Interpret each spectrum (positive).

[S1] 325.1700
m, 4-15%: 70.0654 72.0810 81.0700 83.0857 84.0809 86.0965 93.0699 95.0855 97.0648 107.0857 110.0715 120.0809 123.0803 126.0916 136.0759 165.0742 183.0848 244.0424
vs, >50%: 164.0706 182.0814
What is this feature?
Small ions: 120.0809 C8H10N+, 95.0855 C7H11+, 86.0965 C5H12N+, 84.0809 C5H10N+, 72.0810 C4H10N+, 70.0654 C4H8N+. tR 2.7 min.

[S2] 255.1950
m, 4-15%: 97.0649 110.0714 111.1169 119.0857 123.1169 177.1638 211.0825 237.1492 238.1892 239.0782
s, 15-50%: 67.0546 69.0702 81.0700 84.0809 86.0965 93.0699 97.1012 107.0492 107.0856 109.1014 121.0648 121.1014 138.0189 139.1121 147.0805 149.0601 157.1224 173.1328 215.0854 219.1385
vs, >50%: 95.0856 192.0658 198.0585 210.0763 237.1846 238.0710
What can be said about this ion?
Losses from the precursor: H2O to 237.1846. Small ions: 123.1169 C9H15+, 111.1169 C8H15+, 109.1014 C8H13+, 107.0856 C8H11+, 97.1012 C7H13+, 95.0856 C7H11+, 93.0699 C7H9+, 81.0700 C6H9+, 69.0702 C5H9+, 67.0546 C5H7+. tR 2.7 min.

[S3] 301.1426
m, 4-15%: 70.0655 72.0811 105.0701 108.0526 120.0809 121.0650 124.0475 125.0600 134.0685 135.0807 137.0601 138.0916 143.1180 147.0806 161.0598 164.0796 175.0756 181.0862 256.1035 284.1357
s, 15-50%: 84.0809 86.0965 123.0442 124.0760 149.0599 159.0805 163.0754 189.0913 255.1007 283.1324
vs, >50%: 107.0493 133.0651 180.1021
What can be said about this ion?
Losses from the precursor: H2O to 283.1324, C2H6O to 255.1007. Small ions: 120.0809 C8H10N+, 86.0965 C5H12N+, 84.0809 C5H10N+, 72.0811 C4H10N+, 70.0655 C4H8N+. Often a marker: 86.0965 (leucine or isoleucine immonium), 84.0809 (lysine or pipecolate immonium); isomers are possible. tR 2.7 min.

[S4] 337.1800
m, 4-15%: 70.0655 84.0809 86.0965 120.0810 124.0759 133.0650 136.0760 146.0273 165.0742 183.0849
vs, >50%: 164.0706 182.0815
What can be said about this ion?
Formula candidates: C14H29N2O5S+ (score 0.09, explains 100%). Small ions: 120.0810 C8H10N+, 86.0965 C5H12N+, 84.0809 C5H10N+. tR 2.7 min.

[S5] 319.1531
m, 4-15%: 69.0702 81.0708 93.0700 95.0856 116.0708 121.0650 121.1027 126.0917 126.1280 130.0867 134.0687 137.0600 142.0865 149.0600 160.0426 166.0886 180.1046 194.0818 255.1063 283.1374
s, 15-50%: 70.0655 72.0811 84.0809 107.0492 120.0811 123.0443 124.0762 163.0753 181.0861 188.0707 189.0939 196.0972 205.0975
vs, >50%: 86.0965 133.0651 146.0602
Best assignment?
Small ions: 126.1280 C8H16N+, 120.0811 C8H10N+, 116.0708 C5H10NO2+, 95.0856 C7H11+, 93.0700 C7H9+, 86.0965 C5H12N+, 84.0809 C5H10N+, 81.0708 C6H9+, 72.0811 C4H10N+, 70.0655 C4H8N+, 69.0702 C5H9+. Often a marker: 120.0811 (phenylalanine immonium), 86.0965 (leucine or isoleucine immonium), 84.0809 (lysine or pipecolate immonium); isomers are possible. tR 2.7 min.

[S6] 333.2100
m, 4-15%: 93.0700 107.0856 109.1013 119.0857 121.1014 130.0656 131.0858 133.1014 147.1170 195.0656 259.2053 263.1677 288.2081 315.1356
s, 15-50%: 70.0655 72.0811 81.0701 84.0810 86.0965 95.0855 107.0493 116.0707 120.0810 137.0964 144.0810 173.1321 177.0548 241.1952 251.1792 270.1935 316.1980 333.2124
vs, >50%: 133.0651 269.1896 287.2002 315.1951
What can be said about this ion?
Small ions: 147.1170 C11H15+, 144.0810 C10H10N+, 133.1014 C10H13+, 131.0858 C10H11+, 130.0656 C9H8N+, 120.0810 C8H10N+, 119.0857 C9H11+, 116.0707 C5H10NO2+, 109.1013 C8H13+, 107.0856 C8H11+, 95.0855 C7H11+, 93.0700 C7H9+, 86.0965 C5H12N+, 84.0810 C5H10N+, 81.0701 C6H9+, 72.0811 C4H10N+, 70.0655 C4H8N+. Often a marker: 120.0810 (phenylalanine immonium), 86.0965 (leucine or isoleucine immonium), 84.0810 (lysine or pipecolate immonium); isomers are possible. tR 2.7 min.

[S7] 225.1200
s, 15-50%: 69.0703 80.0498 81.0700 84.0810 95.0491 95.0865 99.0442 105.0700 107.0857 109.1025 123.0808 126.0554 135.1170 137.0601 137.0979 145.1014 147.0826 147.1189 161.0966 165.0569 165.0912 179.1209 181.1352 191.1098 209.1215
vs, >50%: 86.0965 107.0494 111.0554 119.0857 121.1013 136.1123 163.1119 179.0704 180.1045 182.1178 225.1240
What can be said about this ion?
Small ions: 95.0865 C7H11+, 86.0965 C5H12N+, 84.0810 C5H10N+, 81.0700 C6H9+, 69.0703 C5H9+. Often a marker: 86.0965 (leucine or isoleucine immonium), 84.0810 (lysine or pipecolate immonium); isomers are possible. tR 2.8 min.

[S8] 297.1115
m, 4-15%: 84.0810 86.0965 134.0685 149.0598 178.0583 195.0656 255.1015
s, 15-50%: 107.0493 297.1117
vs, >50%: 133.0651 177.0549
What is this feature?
Losses from the precursor: C2H2O to 255.1015. Small ions: 84.0810 C5H10N+. tR 2.8 min.

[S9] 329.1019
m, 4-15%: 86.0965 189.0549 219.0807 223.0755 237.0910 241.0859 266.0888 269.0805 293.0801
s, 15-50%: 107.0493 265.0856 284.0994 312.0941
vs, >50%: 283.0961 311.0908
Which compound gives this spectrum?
Losses from the precursor: H2O to 311.0908, CH2O2 to 283.0961, C2H4O2 to 269.0805, CH2O2 + H2O to 265.0856. Small ions: 86.0965 C5H12N+. tR 2.8 min.

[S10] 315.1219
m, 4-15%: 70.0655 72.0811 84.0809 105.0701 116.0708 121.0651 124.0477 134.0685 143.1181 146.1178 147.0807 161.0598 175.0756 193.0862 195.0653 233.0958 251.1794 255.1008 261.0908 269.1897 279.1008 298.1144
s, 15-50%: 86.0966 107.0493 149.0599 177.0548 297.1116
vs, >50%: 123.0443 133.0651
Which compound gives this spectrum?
Losses from the precursor: H2O to 297.1116. Small ions: 116.0708 C5H10NO2+, 86.0966 C5H12N+, 84.0809 C5H10N+, 72.0811 C4H10N+, 70.0655 C4H8N+. Often a marker: 86.0966 (leucine or isoleucine immonium); isomers are possible. tR 2.8 min.

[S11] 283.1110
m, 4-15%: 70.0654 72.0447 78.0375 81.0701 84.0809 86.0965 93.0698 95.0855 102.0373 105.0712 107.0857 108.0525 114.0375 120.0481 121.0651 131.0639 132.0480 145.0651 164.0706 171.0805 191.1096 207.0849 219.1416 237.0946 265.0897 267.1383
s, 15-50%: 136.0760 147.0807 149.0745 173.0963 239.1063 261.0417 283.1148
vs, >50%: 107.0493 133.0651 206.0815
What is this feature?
C13H19N2O3S+; most likely C13H18N2O3S as [M+H]+. No structure assigned. Likely class: Carboxylic acids and derivatives. tR 2.8 min.
Chance of each structure for C13H18N2O3S [M+H]+: O=C(CCNC(=O)Cc1ccc(O)cc1)NCCS (in silico) (0.15); other (0.85)
Annotated peaks: 206.0815 = C11H12NO3+ loss of C2H7NS; 173.0963 = C12H13O+ loss of CH6N2O2S; 171.0805 = C12H11O+ loss of CH8N2O2S; 164.0706 = C9H10NO2+ loss of C4H9NOS; 149.0745 = C5H13N2OS+ loss of C8H6O2; 147.0807 = C10H11O+ loss of C3H8N2O2S; 145.0651 = C10H9O+ loss of C3H10N2O2S; 136.0760 = C8H10NO+ loss of C5H9NO2S; 133.0651 = C9H9O+ loss of C4H10N2O2S; 132.0480 = C5H10NOS+ loss of C8H9NO2; 131.0639 = C5H11N2S+ loss of C8H8O3; 121.0651 = C8H9O+ loss of C5H10N2O2S; 120.0481 = C4H10NOS+ loss of C9H9NO2; 114.0375 = C5H8NS+ loss of C8H11NO3; 107.0857 = C8H11+ loss of C5H8N2O3S; 107.0493 = C7H7O+ loss of C6H12N2O2S; 105.0712 = C8H9+ loss of C5H10N2O3S; 102.0373 = C4H8NS+ loss of C9H11NO3; 95.0855 = C7H11+ loss of C6H8N2O3S; 93.0698 = C7H9+ loss of C6H10N2O3S; 86.0965 = C5H12N+ loss of C8H7NO3S; 84.0809 = C5H10N+ loss of C8H9NO3S; 81.0701 = C6H9+; 78.0375 = C2H8NS+; 72.0447 = C3H6NO+; 70.0654 = C4H8N+

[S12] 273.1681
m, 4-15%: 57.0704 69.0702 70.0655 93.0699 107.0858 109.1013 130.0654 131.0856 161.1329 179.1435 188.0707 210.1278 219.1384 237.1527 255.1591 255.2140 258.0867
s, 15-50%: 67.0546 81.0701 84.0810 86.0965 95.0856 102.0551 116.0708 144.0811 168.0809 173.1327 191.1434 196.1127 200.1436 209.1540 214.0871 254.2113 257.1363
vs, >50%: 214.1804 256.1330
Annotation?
Losses from the precursor: H2O to 255.1591. Small ions: 173.1327 C13H17+, 161.1329 C12H17+, 131.0856 C10H11+, 109.1013 C8H13+, 107.0858 C8H11+, 95.0856 C7H11+, 93.0699 C7H9+, 86.0965 C5H12N+, 84.0810 C5H10N+, 81.0701 C6H9+, 70.0655 C4H8N+, 69.0702 C5H9+, 67.0546 C5H7+, 57.0704 C4H9+. Often a marker: 86.0965 (leucine or isoleucine immonium), 84.0810 (lysine or pipecolate immonium); isomers are possible. tR 2.8 min.

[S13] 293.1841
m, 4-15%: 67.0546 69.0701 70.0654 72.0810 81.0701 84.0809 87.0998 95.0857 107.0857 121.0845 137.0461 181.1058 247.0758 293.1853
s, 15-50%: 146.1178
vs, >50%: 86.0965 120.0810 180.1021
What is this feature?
[M+H]+ of C16H24N2O3; a weak lead is COC(=O)C(Cc1ccccc1)NC(=O)C(N)CC(C)C or something close to it. Likely class: Carboxylic acids and derivatives. tR 2.8 min.
Chance of each structure for C16H24N2O3 [M+H]+: COC(=O)C(Cc1ccccc1)NC(=O)C(N)CC(C)C (0.66); other (0.34)
Annotated peaks: 293.1853 = C16H25N2O3+ precursor; 180.1021 = C10H14NO2+ loss of C6H11NO; 146.1178 = C7H16NO2+ loss of C9H9NO; 120.0810 = C8H10N+ loss of C8H15NO3; 107.0857 = C8H11+ loss of C8H14N2O3; 95.0857 = C7H11+ loss of C9H14N2O3; 86.0965 = C5H12N+; 84.0809 = C5H10N+; 81.0701 = C6H9+; 72.0810 = C4H10N+; 70.0654 = C4H8N+; 69.0701 = C5H9+; 67.0546 = C5H7+

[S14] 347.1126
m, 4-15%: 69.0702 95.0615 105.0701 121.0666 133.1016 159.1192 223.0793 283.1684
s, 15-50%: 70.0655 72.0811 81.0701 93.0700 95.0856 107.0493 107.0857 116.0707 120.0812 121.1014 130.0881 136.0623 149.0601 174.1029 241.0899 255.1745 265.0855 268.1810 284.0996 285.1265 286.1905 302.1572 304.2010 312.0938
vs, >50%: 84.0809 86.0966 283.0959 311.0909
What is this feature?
Reads as metal adduct ion. tR 2.8 min.

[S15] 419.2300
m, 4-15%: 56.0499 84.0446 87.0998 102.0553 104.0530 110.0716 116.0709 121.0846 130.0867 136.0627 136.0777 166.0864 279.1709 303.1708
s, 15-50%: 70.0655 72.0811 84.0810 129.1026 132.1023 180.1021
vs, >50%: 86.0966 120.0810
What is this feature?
Small ions: 120.0810 C8H10N+, 116.0709 C5H10NO2+, 102.0553 C4H8NO2+, 86.0966 C5H12N+, 84.0810 C5H10N+, 84.0446 C4H6NO+, 72.0811 C4H10N+, 70.0655 C4H8N+, 56.0499 C3H6N+. Often a marker: 120.0810 (phenylalanine immonium), 86.0966 (leucine or isoleucine immonium), 84.0810 (lysine or pipecolate immonium); isomers are possible. tR 2.8 min.

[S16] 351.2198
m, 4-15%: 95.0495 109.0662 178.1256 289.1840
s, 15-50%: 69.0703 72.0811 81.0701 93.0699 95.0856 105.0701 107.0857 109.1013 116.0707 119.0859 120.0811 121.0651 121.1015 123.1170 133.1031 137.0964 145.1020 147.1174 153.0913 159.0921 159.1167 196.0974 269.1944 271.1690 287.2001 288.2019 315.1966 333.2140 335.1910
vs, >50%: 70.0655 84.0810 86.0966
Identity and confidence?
Small ions: 159.1167 C12H15+, 147.1174 C11H15+, 145.1020 C11H13+, 123.1170 C9H15+, 120.0811 C8H10N+, 119.0859 C9H11+, 116.0707 C5H10NO2+, 109.1013 C8H13+, 107.0857 C8H11+, 105.0701 C8H9+, 95.0856 C7H11+, 93.0699 C7H9+, 86.0966 C5H12N+, 84.0810 C5H10N+, 81.0701 C6H9+, 72.0811 C4H10N+, 70.0655 C4H8N+, 69.0703 C5H9+. Often a marker: 120.0811 (phenylalanine immonium), 86.0966 (leucine or isoleucine immonium), 84.0810 (lysine or pipecolate immonium); isomers are possible. tR 2.8 min.

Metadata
Source: Mus musculus
Instrument: Q Exactive
Method: RPLC positive mode Q Exactive
Material: feces
Health: obstructive sleep apnea model
Genotype: Ldlr knockout
Treatment: intermittent hypoxia and hypercapnia
Medium: high-fat diet
Time: age 10 weeks
Title: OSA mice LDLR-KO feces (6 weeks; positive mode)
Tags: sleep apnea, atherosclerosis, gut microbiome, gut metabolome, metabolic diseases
